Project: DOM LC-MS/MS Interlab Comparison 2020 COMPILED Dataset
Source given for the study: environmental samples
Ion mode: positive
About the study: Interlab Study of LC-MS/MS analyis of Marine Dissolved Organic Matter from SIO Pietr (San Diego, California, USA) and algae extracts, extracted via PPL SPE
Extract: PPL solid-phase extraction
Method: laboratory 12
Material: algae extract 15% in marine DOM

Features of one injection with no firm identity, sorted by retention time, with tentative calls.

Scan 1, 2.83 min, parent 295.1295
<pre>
70.0659 : 0.06 C4H8N+
88.0400 : 0.27 C3H6NO2+
124.0759 : 0.06 C7H10NO+ (loss of C7H9NO4)
126.0552 : 0.06 C6H8NO2+ (loss of C8H11NO3)
127.0392 : 0.06 C6H7O3+ (loss of C8H12N2O2)
150.0911 : 0.07 C9H12NO+ (loss of C5H7NO4)
178.0864 : 0.09 C10H12NO2+ (loss of C4H7NO3)
206.1177 : 0.07 C12H16NO2+ (loss of C2H3NO3)
236.1284 : 0.12 C13H18NO3+ (loss of CHNO2)
238.1072 : 0.15 C12H16NO4+ (loss of C2H3NO)
249.1243 : 0.08 C13H17N2O3+ (loss of CH2O2)
251.1399 : 0.06 C13H19N2O3+ (loss of CO2)
277.0829 : 0.06
277.1190 : 0.24 C14H17N2O4+ (loss of H2O)
277.1553 : 0.06
278.1002 : 0.10
278.1356 : 0.08
295.1298 : 1.00 precursor
</pre>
Ion C14H19N2O5+, likely [M+H]+ of C14H18N2O5; structure open.
Structure candidates for C14H18N2O5 [M+H]+, most likely first: NC(=O)CCC(NC(Cc1ccccc1)C(=O)O)C(=O)O (0.16) | Aspartame, COC(=O)C(Cc1ccccc1)NC(=O)C(N)CC(=O)O (0.04) | other (0.80)

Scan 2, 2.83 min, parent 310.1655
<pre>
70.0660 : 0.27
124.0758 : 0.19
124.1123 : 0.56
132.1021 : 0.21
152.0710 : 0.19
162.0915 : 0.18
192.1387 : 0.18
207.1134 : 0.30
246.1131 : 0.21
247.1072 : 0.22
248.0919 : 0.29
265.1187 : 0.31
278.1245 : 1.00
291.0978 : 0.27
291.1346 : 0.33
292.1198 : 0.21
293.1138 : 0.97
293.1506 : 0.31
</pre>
Tentative composition C16H24NO5+. This ion alone may not settle the call.

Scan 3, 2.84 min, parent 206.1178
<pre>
71.0500 : 0.02 C4H7O+ (loss of C8H9NO)
100.0762 : 0.01 C5H10NO+ (loss of C7H6O)
105.0705 : 0.01 C8H9+ (loss of C4H7NO2)
120.0811 : 0.01 C8H10N+ (loss of C4H6O2)
137.0459 : 0.04
145.0885 : 0.02 C10H11N+•
147.0804 : 0.01 C10H11O+ (loss of C2H5NO)
149.0236 : 0.01
149.0961 : 0.05 C10H13O+ (loss of C2H3NO)
160.1121 : 0.03 C11H14N+ (loss of CH2O2)
162.0911 : 0.01 C10H12NO+ (loss of C2H4O)
163.0867 : 0.07
178.1226 : 0.03 C11H16NO+ (loss of CO)
188.0703 : 0.01
188.1063 : 0.02
188.1435 : 0.01
189.1028 : 0.03
206.1176 : 1.00 precursor
</pre>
The ion is C12H16NO2+.

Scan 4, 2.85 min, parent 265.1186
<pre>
101.0602 : 0.06 C5H9O2+ (loss of C8H8N2O2)
126.0550 : 0.05 C6H8NO2+ (loss of C7H9NO2)
136.0620 : 0.06
137.0959 : 0.06 C9H13O+ (loss of C4H4N2O3)
188.0565 : 0.13
202.0878 : 0.05 C12H12NO2+ (loss of CH5NO2)
203.1185 : 0.05 C12H15N2O+ (loss of CH2O3)
204.1025 : 0.06 C12H14NO2+ (loss of CH3NO2)
219.1132 : 0.08 C12H15N2O2+ (loss of CH2O2)
220.1333 : 0.05
221.1279 : 0.06
222.1850 : 0.05
246.1117 : 0.10
247.1085 : 0.29 C13H15N2O3+ (loss of H2O)
247.1446 : 0.16
248.0905 : 0.12
248.1279 : 0.05
265.1201 : 1.00 precursor
</pre>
Ion C13H17N2O4+, likely [M+H]+ of C13H16N2O4; structure open.
Structure candidates for C13H16N2O4 [M+H]+, most likely first: COc1ccc(C2=NNC(=O)CC2CO)cc1OC (0.29) | other (0.71)

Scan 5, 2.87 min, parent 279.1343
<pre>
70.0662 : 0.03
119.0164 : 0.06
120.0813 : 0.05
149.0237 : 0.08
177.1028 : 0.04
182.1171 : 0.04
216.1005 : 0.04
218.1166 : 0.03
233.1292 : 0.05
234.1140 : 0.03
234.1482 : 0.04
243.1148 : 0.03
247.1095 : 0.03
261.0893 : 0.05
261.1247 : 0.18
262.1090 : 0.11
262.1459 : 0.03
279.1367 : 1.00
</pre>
Precursor loses NH3 to 262.1090, H2O to 261.1247, CH3NO to 234.1140, CH2O2 to 233.1292. Formula candidates: C14H19N2O4+ (score 0.94, explains 51%). If right, neutral C14H18N2O4, [M+H]+. If C14H19N2O4+: fragment formulas: 262.1090 C14H16NO4+, 261.1247 C14H17N2O3+, 234.1140 C13H16NO3+, 233.1292 C13H17N2O2+, 177.1028 C10H13N2O+, 149.0237 C8H5O3+, 120.0813 C8H10N+, 70.0662 C4H8N+.

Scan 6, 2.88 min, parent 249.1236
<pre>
69.0707 : 0.03 C5H9+ (loss of C8H8N2O3)
75.0449 : 0.06 C3H7O2+ (loss of C10H10N2O)
98.0970 : 0.03 C6H12N+ (loss of C7H5NO3)
115.0757 : 0.03 C6H11O2+ (loss of C7H6N2O)
116.1073 : 0.03
176.1071 : 0.05 C11H14NO+ (loss of C2H3NO2)
186.1126 : 0.04
203.1182 : 0.03 C12H15N2O+ (loss of CH2O2)
204.1013 : 0.03
204.1386 : 0.03
205.1336 : 0.03 C12H17N2O+ (loss of CO2)
206.1180 : 0.03 C12H16NO2+ (loss of HNCO)
221.1278 : 0.03
231.1135 : 0.11 C13H15N2O2+ (loss of H2O)
231.1493 : 0.07
232.0963 : 0.08
232.1328 : 0.04
249.1239 : 1.00 precursor
</pre>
Tentative composition C13H17N2O3+.

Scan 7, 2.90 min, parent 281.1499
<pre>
74.0245 : 0.04 C2H4NO2+
136.0617 : 0.05 C4H10NO4+ (loss of C10H11N)
149.0958 : 0.04 C10H13O+ (loss of C4H8N2O3)
151.0757 : 0.05 C9H11O2+ (loss of C5H10N2O2)
162.0416 : 0.03
178.0860 : 0.05 C10H12NO2+ (loss of C4H9NO2)
193.1337 : 0.05 C11H17N2O+ (loss of C3H4O3)
194.1187 : 0.03 C11H16NO2+ (loss of C3H5NO2)
207.1138 : 0.03 C11H15N2O2+ (loss of C3H6O2)
218.1188 : 0.02 C13H16NO2+ (loss of CH5NO2)
224.0923 : 0.05 C11H14NO4+ (loss of C3H7N)
236.1276 : 0.10
237.1232 : 0.04 C12H17N2O3+ (loss of C2H4O)
245.1283 : 0.17 C14H17N2O2+ (loss of 2 H2O)
263.1048 : 0.05
263.1403 : 0.23 C14H19N2O3+ (loss of H2O)
264.1251 : 0.03
281.1515 : 1.00 precursor
</pre>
Tentative composition C14H21N2O4+.

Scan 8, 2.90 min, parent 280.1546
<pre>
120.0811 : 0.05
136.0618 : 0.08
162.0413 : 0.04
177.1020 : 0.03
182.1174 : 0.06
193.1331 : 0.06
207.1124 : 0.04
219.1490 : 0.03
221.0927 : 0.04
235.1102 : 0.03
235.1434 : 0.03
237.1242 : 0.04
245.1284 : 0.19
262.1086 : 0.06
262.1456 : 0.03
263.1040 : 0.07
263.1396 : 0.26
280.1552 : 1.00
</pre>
Tentative composition C15H22NO4+. A better scan would help confirm this.

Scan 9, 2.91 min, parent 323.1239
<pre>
71.0503 : 0.07 C4H7O+
84.0454 : 0.07 C4H6NO+
110.0608 : 0.06 C6H8NO+
120.0815 : 0.06 C8H10N+
126.0557 : 0.07 C6H8NO2+ (loss of C9H11NO4)
138.0552 : 0.14 C7H8NO2+ (loss of C8H11NO4)
166.0982 : 0.07
168.0662 : 0.07 C8H10NO3+ (loss of C7H9NO3)
259.1072 : 0.06
261.1226 : 0.09
263.1044 : 0.07 C13H15N2O4+ (loss of C2H4O2)
277.1196 : 0.12 C14H17N2O4+ (loss of CH2O2)
279.1358 : 0.09 C14H19N2O4+ (loss of CO2)
305.1146 : 0.31 C15H17N2O5+ (loss of H2O)
305.1513 : 0.17
306.1004 : 0.12
306.1381 : 0.07
323.1254 : 1.00 precursor
</pre>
Ion C15H19N2O6+, likely [M+H]+ of C15H18N2O6; structure open.

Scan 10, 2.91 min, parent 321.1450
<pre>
58.0662 : 0.05 C3H8N+
70.0659 : 0.04 C4H8N+
72.0817 : 0.04 C4H10N+
84.0450 : 0.05 C4H6NO+
110.0604 : 0.05 C6H8NO+
126.0551 : 0.05 C6H8NO2+ (loss of C10H13NO3)
138.0550 : 0.14 C7H8NO2+ (loss of C9H13NO3)
144.0658 : 0.04 C6H10NO3+ (loss of C10H11NO2)
168.0655 : 0.05 C8H10NO3+ (loss of C8H11NO2)
176.1070 : 0.04 C11H14NO+ (loss of C5H7NO4)
275.1027 : 0.04 C14H15N2O4+ (loss of C2H6O)
275.1375 : 0.05
277.1183 : 0.03 C14H17N2O4+ (loss of C2H4O)
277.1553 : 0.05 C15H21N2O3+ (loss of CO2)
303.0974 : 0.07
303.1343 : 0.17 C16H19N2O4+ (loss of H2O)
304.1230 : 0.06
321.1459 : 1.00 precursor
</pre>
Tentative composition C16H21N2O5+.

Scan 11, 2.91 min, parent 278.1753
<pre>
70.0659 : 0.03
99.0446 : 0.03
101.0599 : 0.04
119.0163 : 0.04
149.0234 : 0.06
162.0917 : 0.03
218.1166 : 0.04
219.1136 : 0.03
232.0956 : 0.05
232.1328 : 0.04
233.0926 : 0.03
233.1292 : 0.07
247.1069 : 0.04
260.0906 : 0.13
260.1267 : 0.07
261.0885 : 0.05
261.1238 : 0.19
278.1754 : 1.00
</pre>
Tentative composition C16H24NO3+.

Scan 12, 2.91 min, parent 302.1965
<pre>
58.0661 : 0.03
62.0609 : 0.06 C2H8NO+
70.0660 : 0.04
72.0814 : 0.02
81.0707 : 0.07 C6H9+
83.0499 : 0.02
84.0816 : 0.05 C5H10N+
86.0971 : 0.08 C5H12N+
99.0446 : 0.02
102.0918 : 1.00 C5H12NO+
103.0952 : 0.03
123.1171 : 0.29 C9H15+ (loss of C6H13NO5)
128.1072 : 0.05 C7H14NO+ (loss of C8H14O4)
302.1981 : 0.52 precursor
</pre>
[M+H]+ of C15H27NO5; best candidate, uncertain: CC1(C)CC(OC(=O)CCC(=O)O)CC(C)(C)N1CCO.
Structure candidates for C15H27NO5 [M+H]+, most likely first: CC1(C)CC(OC(=O)CCC(=O)O)CC(C)(C)N1CCO (0.62) | CC1(C)CC(O)CC(C)(C)N1CCOC(=O)CCC(=O)O (0.05) | CCON1C(C)(C)CC(OC(=O)CCC(=O)O)CC1(C)C (0.04) | CC(O)N1C(C)(C)CC(OC(=O)CCC(=O)O)CC1(C)C (0.03) | other (0.26)

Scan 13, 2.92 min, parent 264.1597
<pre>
84.0450 : 0.03 C4H6NO+ (loss of C11H16O2)
86.0971 : 0.02 C5H12N+ (loss of C10H10O3)
95.0495 : 0.02 C6H7O+ (loss of C9H15NO2)
126.0553 : 0.02 C6H8NO2+ (loss of C9H14O)
176.1063 : 0.02
196.0968 : 0.04 C10H14NO3+ (loss of C5H8)
203.1183 : 0.02
204.1025 : 0.03 C12H14NO2+ (loss of C3H8O)
218.1173 : 0.05 C13H16NO2+ (loss of C2H6O)
219.1130 : 0.04
219.1496 : 0.02
220.1339 : 0.03 C13H18NO2+ (loss of C2H4O)
245.1283 : 0.02
246.1120 : 0.10
246.1496 : 0.04 C15H20NO2+ (loss of H2O)
247.1083 : 0.11
247.1450 : 0.06
264.1597 : 1.00 precursor
</pre>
Tentative composition C15H22NO3+.

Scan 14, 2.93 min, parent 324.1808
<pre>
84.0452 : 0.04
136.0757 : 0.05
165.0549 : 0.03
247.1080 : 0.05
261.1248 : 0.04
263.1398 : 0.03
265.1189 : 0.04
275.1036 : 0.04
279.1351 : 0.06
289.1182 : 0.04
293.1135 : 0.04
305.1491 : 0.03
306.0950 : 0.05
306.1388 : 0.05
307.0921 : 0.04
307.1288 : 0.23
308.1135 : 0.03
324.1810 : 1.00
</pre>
Tentative composition C17H26NO5+. A better scan would help confirm this.

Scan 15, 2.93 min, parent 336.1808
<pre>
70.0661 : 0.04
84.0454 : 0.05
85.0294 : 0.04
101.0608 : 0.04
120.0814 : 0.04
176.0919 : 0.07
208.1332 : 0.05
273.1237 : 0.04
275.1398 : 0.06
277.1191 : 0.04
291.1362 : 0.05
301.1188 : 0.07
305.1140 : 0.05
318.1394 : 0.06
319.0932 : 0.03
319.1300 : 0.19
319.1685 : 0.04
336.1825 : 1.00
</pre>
Tentative composition C18H26NO5+. A better scan would help confirm this.

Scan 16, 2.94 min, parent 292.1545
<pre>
70.0659 : 0.02 C4H8N+
84.0451 : 0.02 C4H6NO+
84.0815 : 0.01 C5H10N+
85.0290 : 0.01 C4H5O2+
96.0814 : 0.05 C6H10N+ (loss of C10H12O4)
110.0603 : 0.01 C6H8NO+ (loss of C10H14O3)
119.0861 : 0.02 C9H11+ (loss of C7H11NO4)
246.1498 : 0.02 C15H20NO2+ (loss of CH2O2)
247.1082 : 0.02
247.1458 : 0.02
257.1289 : 0.02
273.1235 : 0.02
273.1600 : 0.03
274.1131 : 0.01
274.1442 : 0.13 C16H20NO3+ (loss of H2O)
275.1034 : 0.07
275.1406 : 0.05
292.1554 : 1.00 precursor
</pre>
Tentative composition C16H22NO4+.

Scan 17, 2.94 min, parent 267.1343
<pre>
136.0622 : 0.07
136.0756 : 0.07 C8H10NO+ (loss of C5H9NO3)
162.0780 : 0.10
179.0823 : 0.07 C9H11N2O2+ (loss of C4H8O2)
188.0566 : 0.07
204.1019 : 0.04 C12H14NO2+ (loss of CH5NO2)
205.1338 : 0.06 C12H17N2O+ (loss of CH2O3)
206.0659 : 0.05
206.1182 : 0.05 C12H16NO2+ (loss of CH3NO2)
207.1138 : 0.04 C11H15N2O2+ (loss of C2H4O2)
221.1295 : 0.07 C12H17N2O2+ (loss of CH2O2)
222.1120 : 0.07
231.1131 : 0.11 C13H15N2O2+ (loss of 2 H2O)
249.0901 : 0.05
249.1234 : 0.28 C13H17N2O3+ (loss of H2O)
250.1049 : 0.09
250.1471 : 0.04
267.1356 : 1.00 precursor
</pre>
Ion C13H19N2O4+, likely [M+H]+ of C13H18N2O4; structure open.

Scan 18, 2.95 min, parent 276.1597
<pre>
70.0658 : 0.02 C4H8N+
83.0501 : 0.02 C5H7O+ (loss of C11H15NO2)
83.0611 : 0.03
84.0451 : 0.05 C4H6NO+ (loss of C12H16O2)
85.0292 : 0.05 C4H5O2+ (loss of C12H17NO)
86.0972 : 0.02 C5H12N+ (loss of C11H10O3)
98.0606 : 0.04 C5H8NO+ (loss of C11H14O2)
120.0811 : 0.04 C8H10N+ (loss of C8H12O3)
126.0552 : 0.02 C6H8NO2+ (loss of C10H14O)
138.0547 : 0.02 C7H8NO2+ (loss of C9H14O)
214.1595 : 0.02 C15H20N+ (loss of CH2O3)
231.1144 : 0.05
232.1325 : 0.03
257.0563 : 0.02
257.1508 : 0.02
258.1508 : 0.04
259.1084 : 0.06
276.1602 : 1.00 precursor
</pre>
Tentative composition C16H22NO3+.

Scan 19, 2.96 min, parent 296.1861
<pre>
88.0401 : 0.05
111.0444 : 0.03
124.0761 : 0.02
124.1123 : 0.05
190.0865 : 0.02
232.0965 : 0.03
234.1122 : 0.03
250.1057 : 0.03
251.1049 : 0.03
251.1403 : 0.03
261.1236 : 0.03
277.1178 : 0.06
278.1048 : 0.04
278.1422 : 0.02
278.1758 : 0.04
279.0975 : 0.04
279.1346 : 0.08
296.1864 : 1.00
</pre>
Tentative composition C16H26NO4+. A better scan would help confirm this.

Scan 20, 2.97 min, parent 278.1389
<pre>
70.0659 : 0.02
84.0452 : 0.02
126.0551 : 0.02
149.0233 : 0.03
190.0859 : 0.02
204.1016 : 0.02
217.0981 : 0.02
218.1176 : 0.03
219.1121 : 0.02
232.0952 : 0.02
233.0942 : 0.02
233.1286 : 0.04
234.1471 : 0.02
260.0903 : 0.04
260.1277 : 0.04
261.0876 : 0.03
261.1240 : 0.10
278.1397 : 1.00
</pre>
Ion C15H20NO4+, likely [M+H]+ of C15H19NO4; structure open.

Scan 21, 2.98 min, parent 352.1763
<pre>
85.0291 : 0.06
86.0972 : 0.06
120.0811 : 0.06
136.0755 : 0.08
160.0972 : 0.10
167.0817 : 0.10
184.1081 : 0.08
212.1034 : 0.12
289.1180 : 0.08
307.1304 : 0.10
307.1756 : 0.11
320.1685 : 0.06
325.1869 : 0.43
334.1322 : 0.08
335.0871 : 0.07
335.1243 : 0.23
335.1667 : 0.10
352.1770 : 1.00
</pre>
Fragments with one fitting formula: 167.0817 C8H11N2O2+, 160.0972 C7H14NO3+, 120.0811 C8H10N+, 86.0972 C5H12N+, 85.0291 C4H5O2+.

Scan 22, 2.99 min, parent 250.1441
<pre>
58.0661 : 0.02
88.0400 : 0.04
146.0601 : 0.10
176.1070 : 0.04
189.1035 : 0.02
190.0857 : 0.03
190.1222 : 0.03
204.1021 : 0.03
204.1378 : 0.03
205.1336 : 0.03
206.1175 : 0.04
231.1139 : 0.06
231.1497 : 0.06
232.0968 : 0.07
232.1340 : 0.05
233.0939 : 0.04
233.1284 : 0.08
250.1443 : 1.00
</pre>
The ion is C14H20NO3+.

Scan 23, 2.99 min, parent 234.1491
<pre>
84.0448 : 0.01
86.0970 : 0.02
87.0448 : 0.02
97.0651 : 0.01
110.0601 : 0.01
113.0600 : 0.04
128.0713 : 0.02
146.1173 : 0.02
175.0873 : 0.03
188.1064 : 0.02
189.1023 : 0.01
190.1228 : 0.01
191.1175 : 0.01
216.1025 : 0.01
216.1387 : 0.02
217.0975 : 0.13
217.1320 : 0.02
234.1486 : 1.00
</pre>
Tentative composition C14H20NO2+.

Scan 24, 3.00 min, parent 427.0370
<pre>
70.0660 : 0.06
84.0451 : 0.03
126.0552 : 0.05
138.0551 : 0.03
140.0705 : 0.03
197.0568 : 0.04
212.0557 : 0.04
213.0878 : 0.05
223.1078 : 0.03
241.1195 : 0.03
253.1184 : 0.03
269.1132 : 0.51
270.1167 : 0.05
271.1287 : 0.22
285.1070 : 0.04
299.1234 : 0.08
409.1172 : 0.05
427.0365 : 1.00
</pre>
Fragments with one fitting formula: 138.0551 C7H8NO2+, 126.0552 C6H8NO2+, 84.0451 C4H6NO+.

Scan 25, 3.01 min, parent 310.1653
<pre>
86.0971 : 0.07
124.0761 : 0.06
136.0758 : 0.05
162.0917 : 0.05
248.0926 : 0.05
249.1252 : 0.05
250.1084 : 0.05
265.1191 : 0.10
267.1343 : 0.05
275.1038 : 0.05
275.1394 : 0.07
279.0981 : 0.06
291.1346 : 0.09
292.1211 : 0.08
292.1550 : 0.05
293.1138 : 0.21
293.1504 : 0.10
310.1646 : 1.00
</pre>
Likely metal adduct ion.
